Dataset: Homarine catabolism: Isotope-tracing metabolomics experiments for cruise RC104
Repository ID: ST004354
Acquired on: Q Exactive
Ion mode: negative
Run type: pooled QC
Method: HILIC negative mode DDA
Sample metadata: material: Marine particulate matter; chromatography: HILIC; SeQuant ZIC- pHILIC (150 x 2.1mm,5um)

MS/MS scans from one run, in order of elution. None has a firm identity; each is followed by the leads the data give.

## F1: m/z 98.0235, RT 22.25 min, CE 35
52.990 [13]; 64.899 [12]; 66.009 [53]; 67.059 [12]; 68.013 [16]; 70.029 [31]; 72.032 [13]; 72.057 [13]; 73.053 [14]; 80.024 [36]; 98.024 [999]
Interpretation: Precursor loses CO to 70.029, CH2O to 68.013. Formula: undetermined. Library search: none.

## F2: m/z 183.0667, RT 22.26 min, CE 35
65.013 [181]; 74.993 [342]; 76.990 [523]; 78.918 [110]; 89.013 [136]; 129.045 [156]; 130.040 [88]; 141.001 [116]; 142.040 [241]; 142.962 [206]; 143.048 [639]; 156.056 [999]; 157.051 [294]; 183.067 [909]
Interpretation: Best ion formula, uncertain: C9H11O4-. Some main peaks are unassigned, so the spectrum may be mixed.

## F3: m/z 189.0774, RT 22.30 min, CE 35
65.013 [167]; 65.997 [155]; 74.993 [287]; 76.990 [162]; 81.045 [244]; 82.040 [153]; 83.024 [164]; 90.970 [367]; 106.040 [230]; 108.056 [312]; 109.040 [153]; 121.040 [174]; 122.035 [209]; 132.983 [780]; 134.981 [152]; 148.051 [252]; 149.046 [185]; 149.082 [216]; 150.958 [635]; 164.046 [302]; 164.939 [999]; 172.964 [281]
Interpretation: Fragments with one fitting formula: 149.082 C6H13O4-, 149.046 C5H9O5-. Formula: undetermined. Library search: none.

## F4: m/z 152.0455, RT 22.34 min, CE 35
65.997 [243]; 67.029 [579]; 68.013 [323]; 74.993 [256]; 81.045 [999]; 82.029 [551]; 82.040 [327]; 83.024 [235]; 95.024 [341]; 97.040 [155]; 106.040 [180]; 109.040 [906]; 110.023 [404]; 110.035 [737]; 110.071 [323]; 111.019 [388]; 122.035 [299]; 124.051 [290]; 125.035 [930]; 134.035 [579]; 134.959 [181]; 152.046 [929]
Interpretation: Best ion formula, uncertain: C6H6N3O2-.

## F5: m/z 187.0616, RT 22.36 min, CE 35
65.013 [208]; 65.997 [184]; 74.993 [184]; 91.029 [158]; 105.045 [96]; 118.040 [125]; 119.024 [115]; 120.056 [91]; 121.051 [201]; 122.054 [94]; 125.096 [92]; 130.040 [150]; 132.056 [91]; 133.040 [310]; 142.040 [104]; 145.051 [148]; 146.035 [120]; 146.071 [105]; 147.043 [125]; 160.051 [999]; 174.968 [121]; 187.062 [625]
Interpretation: Precursor loses HCN to 160.051, C2H2O to 145.051, CH3NO to 142.040. Fragments with one fitting formula: 145.051 C6H9O4-, 121.051 C4H9O4-. Formula: undetermined. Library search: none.

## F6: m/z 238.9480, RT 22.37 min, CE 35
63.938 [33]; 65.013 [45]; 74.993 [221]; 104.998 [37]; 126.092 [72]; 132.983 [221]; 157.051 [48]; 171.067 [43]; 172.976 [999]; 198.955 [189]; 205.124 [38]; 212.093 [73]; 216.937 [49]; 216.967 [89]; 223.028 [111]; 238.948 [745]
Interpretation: Reads as inorganic or metal-containing ion. (p = 0.80)

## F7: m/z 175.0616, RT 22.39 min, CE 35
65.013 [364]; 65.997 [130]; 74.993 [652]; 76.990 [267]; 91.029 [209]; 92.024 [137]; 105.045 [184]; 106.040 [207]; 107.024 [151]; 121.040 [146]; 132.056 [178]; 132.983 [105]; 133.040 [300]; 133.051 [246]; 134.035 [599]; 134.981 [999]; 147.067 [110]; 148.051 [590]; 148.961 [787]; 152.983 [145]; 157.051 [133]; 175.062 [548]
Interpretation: Best ion formula, uncertain: C7H11O5-. Some main peaks are unassigned, so the spectrum may be mixed.

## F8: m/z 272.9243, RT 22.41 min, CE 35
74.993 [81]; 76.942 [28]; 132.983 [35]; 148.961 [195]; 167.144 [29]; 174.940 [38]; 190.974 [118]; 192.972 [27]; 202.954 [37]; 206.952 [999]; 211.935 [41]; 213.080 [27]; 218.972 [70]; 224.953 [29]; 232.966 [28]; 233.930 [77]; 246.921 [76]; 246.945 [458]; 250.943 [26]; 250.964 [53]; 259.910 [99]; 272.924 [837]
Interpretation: Reads as inorganic or metal-containing ion. (p = 0.80)

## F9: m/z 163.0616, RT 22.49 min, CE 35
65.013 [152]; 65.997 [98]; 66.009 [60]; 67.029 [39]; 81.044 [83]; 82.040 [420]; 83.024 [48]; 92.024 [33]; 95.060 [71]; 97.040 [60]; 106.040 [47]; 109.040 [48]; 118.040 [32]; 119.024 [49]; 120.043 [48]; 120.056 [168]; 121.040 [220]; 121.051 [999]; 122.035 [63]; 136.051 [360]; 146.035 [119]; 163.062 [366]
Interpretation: Precursor loses NH3 to 146.035, HCN to 136.051, C2H2O to 121.051, HNCO to 120.056. Fragments with one fitting formula: 121.051 C4H9O4-. Formula: undetermined. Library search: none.

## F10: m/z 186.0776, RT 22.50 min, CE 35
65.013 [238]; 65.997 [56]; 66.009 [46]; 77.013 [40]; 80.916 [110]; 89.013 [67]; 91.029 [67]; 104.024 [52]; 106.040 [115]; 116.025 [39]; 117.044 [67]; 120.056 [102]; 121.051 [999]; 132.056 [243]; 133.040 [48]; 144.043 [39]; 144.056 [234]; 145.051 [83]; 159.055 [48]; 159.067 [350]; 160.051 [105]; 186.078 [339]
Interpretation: Precursor loses HCN to 159.067. Fragments with one fitting formula: 159.067 C7H11O4-, 145.051 C6H9O4-. Formula: undetermined. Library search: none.

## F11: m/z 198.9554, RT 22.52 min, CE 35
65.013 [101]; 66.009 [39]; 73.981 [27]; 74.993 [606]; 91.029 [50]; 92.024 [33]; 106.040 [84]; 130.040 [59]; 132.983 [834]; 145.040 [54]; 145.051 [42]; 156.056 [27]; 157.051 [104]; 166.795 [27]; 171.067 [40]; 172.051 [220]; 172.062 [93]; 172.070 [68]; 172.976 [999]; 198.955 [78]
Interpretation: Reads as inorganic or metal-containing ion. (p = 0.80)

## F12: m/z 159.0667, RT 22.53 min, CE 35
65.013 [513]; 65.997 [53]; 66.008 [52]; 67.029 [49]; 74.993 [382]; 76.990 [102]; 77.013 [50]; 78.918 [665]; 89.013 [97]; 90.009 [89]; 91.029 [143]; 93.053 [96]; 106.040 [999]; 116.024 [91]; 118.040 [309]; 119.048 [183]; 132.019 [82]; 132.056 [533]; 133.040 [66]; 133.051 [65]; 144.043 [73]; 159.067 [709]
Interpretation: Precursor loses HCN to 132.056. Fragments with one fitting formula: 133.051 C5H9O4-. Formula: undetermined. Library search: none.

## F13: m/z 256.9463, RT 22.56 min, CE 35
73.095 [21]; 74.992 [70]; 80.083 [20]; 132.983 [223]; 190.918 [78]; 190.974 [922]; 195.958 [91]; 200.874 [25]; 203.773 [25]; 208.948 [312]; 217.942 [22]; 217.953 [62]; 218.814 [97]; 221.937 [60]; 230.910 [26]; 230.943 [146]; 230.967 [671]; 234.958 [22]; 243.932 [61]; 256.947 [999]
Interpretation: Reads as inorganic or metal-containing ion. (p = 0.80)

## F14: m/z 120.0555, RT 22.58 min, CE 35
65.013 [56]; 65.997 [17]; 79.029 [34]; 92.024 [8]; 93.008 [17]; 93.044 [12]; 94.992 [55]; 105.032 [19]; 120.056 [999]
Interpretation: Precursor loses HCN to 93.044, C2H4 to 92.024. Formula: undetermined. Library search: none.

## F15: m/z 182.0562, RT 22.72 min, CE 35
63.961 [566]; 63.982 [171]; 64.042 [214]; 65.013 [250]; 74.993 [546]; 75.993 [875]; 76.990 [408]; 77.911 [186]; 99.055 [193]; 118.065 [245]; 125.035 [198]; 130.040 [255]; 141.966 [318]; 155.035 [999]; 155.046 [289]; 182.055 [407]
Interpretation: Precursor loses HCN to 155.046. Formula: undetermined. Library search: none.

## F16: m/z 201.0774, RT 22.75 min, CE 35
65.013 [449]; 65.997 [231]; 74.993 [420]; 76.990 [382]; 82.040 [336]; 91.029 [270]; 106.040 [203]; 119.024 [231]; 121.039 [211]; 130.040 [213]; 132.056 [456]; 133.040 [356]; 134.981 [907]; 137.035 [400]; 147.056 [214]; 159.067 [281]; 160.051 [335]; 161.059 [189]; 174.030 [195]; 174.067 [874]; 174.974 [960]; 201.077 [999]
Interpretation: Precursor loses HCN to 174.067, C2H2O to 159.067. Fragments with one fitting formula: 159.067 C7H11O4-. Formula: undetermined. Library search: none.

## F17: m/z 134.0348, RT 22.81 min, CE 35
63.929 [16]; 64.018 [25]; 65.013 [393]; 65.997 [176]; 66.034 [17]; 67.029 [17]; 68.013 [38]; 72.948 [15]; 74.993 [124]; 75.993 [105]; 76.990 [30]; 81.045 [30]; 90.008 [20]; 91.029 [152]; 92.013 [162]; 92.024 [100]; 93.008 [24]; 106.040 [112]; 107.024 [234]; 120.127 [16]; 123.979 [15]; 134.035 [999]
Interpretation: Precursor loses HCN to 107.024, HNCO to 91.029. Formula: undetermined. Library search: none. The spectrum may be mixed.

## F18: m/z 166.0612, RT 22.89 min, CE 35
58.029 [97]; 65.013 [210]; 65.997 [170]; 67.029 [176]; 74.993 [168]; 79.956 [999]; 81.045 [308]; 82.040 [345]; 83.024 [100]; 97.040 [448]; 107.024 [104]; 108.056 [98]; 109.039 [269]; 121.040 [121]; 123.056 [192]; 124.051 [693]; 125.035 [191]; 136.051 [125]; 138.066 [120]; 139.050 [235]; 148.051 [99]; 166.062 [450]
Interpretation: Precursor loses HCN to 139.050, CH2O to 136.051, C2H2O to 124.051, HNCO to 123.056. Formula: undetermined. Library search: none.

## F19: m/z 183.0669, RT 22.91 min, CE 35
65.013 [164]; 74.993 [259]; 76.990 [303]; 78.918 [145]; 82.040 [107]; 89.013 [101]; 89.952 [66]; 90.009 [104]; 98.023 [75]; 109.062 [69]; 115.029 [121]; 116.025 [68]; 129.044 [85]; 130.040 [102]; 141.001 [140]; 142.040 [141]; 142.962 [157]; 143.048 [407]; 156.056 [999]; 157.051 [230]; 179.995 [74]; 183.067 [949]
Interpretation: Best ion formula, uncertain: C9H11O4-. Some main peaks are unassigned, so the spectrum may be mixed.

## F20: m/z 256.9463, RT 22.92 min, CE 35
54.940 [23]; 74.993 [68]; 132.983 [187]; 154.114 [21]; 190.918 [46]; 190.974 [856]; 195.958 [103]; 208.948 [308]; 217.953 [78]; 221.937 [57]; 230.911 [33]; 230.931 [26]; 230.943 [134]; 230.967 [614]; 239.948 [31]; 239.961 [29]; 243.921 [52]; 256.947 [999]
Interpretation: Reads as inorganic or metal-containing ion. (p = 0.80)

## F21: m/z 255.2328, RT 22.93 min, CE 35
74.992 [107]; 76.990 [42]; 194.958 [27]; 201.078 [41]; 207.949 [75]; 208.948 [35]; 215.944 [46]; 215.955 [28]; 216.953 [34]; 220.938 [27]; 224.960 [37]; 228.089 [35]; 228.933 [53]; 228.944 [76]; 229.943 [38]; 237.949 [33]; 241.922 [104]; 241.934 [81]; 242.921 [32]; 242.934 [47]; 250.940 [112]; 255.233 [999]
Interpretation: Ion formula C16H31O2-; adduct and structure open.

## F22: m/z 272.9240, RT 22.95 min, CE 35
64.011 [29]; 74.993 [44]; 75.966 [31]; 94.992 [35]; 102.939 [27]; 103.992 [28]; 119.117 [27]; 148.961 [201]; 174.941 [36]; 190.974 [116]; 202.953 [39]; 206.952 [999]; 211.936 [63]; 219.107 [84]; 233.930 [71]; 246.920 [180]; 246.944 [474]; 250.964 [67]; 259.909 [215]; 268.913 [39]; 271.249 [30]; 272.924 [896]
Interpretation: Reads as inorganic or metal-containing ion. (p = 0.80)
